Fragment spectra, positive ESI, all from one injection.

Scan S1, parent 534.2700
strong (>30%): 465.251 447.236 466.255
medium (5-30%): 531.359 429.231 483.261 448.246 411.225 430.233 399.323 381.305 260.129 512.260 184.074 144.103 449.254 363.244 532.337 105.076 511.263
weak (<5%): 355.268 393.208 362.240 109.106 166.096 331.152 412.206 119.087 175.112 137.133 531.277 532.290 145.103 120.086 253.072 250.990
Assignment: Small ions: 144.103 C7H14NO2+. Candidate ion formulas, none certain: C25H44NO9S+ (score 0.17, explains 78%). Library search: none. Observed at 313 s.

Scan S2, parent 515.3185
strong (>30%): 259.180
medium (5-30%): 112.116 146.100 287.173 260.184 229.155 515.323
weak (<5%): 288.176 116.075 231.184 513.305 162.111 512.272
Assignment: Likely formula C28H42N4O5 ([M+H]+, ion C28H43N4O5+). Likely class: Carboxylic acids and derivatives. Confidence 0.85. Observed at 304 s.
Fragment ions: 229.155 C11H21N2O3+; 259.180 C16H23N2O+; 515.323 C28H43N4O5+ precursor

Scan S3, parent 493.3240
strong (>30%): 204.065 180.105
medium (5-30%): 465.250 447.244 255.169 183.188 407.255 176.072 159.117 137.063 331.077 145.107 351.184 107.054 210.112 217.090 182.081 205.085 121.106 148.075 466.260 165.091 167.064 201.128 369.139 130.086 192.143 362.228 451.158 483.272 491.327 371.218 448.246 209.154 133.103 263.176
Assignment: Tentative composition C27H45N2O6+. A better scan would help confirm this. Observed at 291 s.

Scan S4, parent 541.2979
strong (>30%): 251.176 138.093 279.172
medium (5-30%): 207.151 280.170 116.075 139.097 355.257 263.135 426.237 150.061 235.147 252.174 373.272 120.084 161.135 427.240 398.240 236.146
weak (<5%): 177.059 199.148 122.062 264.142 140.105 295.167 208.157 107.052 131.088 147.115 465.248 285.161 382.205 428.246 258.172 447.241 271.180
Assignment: Tentative composition C29H41N4O6+. A better scan would help confirm this. Confidence 0.73. Observed at 307 s.
Fragment ions: 199.148 C15H19+; 251.176 C14H23N2O2+; 252.174 C18H22N+; 263.135 C9H19N4O5+; 279.172 C15H23N2O3+; 280.170 C19H22NO+; 295.167 C15H23N2O4+; 426.237 C24H32N3O4+; 427.240 C28H31N2O2+

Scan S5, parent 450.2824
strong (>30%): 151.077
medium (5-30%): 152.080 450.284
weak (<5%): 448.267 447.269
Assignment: Tentative composition C25H40NO6+. A better scan would help confirm this. Some main peaks are unassigned, so the spectrum may be mixed. Observed at 292 s.

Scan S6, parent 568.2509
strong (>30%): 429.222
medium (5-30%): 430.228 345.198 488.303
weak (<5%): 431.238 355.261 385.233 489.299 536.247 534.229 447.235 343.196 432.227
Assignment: Likely formula C26H43NO9S ([M+Na]+, ion C26H43NNaO9S+). This ion alone may not settle the call. Confidence 0.81. Observed at 312 s.
Fragment ions: 429.222 C23H34NaO6+

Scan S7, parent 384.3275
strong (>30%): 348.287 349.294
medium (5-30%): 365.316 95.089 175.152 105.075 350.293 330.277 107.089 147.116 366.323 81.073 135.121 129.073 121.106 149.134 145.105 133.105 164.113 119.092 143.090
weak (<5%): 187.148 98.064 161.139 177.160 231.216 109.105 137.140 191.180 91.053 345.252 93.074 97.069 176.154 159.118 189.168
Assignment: Precursor loses H2O + NH3 to 349.294. Candidate ion formulas, none certain: C23H46NOS+ (score 0.08, explains 43%). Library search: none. Observed at 308 s.

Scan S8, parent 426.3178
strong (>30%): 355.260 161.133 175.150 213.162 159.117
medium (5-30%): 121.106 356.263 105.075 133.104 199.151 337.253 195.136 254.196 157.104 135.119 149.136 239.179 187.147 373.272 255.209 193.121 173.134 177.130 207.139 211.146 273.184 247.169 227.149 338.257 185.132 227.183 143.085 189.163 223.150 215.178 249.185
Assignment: Likely formula C24H40O5 ([M+NH4]+, ion C24H44NO5+). Some main peaks are unassigned, so the spectrum may be mixed. Observed at 302 s.

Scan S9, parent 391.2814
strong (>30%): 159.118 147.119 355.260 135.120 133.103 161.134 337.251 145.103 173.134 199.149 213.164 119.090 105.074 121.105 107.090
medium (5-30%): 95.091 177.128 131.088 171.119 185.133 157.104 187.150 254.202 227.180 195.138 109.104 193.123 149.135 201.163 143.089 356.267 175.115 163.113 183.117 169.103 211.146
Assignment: Ion formula C24H39O4+; adduct and structure open. A better scan would help confirm this. Observed at 300 s.

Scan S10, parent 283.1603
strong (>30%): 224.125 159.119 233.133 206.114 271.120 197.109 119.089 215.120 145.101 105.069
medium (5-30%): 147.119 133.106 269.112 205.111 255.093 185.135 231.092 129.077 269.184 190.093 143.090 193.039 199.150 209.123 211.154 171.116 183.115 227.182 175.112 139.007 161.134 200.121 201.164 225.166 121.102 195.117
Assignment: Small ions: 121.102 C9H13+. No confident formula. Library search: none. Observed at 313 s.

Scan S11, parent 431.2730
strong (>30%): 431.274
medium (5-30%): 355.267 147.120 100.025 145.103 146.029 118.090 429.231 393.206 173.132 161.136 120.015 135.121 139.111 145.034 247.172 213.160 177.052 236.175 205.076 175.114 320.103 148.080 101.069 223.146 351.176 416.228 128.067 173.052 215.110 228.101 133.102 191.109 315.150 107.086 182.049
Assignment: Tentative composition C24H40NaO5+. A better scan would help confirm this. Observed at 292 s.

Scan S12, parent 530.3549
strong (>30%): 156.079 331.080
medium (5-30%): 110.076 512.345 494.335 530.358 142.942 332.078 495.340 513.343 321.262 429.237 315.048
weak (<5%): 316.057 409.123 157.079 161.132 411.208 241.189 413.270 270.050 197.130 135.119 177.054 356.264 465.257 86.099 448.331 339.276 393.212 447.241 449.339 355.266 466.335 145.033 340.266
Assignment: [M+H]+ of C30H47N3O5; probably His-CDCA, CC(CCC(=O)NC(Cc1cnc[nH]1)C(=O)O)C1CCC2C3C(O)CC4CC(O)CCC4(C)C3CCC12C or a near isomer. Observed at 297 s.

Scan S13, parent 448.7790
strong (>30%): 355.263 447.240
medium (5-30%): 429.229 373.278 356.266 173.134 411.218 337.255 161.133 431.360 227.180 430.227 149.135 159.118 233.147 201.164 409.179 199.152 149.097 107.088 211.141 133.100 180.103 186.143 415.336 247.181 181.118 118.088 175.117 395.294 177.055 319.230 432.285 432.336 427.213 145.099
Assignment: Small ions: 173.134 C13H17+, 161.133 C12H17+, 159.118 C12H15+, 149.097 C10H13O+. No confident formula. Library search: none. Observed at 301 s.

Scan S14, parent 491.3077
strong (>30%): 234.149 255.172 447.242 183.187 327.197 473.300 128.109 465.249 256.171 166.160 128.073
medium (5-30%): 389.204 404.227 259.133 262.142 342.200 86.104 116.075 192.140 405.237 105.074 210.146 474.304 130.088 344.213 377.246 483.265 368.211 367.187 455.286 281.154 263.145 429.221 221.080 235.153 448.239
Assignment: Tentative composition C27H43N2O6+. Confidence 0.75. Observed at 308 s.
Fragment ions: 166.160 C11H20N+; 192.140 C12H18NO+; 221.080 C12H13O4+; 234.149 C14H20NO2+; 255.172 C13H23N2O3+; 256.171 C17H22NO+; 259.133 C16H19O3+; 263.145 C19H19O+; 327.197 C21H27O3+; 342.200 C25H26O+•; 344.213 C25H28O+•; 367.187 C18H27N2O6+; 405.237 C22H33N2O5+; 473.300 C27H41N2O5+

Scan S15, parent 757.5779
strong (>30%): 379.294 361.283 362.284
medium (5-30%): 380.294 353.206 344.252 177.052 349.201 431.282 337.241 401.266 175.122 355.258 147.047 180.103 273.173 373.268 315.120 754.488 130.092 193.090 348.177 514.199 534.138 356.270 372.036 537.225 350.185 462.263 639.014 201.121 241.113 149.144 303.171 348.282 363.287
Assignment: The ion at 379.294 would be the monomer if this is a proton-bound dimer. Candidate ion formulas, none certain: C42H82N2O7P+ (score 0.12, explains 89%). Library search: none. Observed at 307 s.

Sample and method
Source: Mus musculus
Instrument: maXis 4G
Treatment: phenylalanocholic, leucocholic and tyrosocholic acid gavage
Extract: methanol-water (7:3)
Material: feces
Time: time point 1
Study: Bile acids gavage experiment
MassIVE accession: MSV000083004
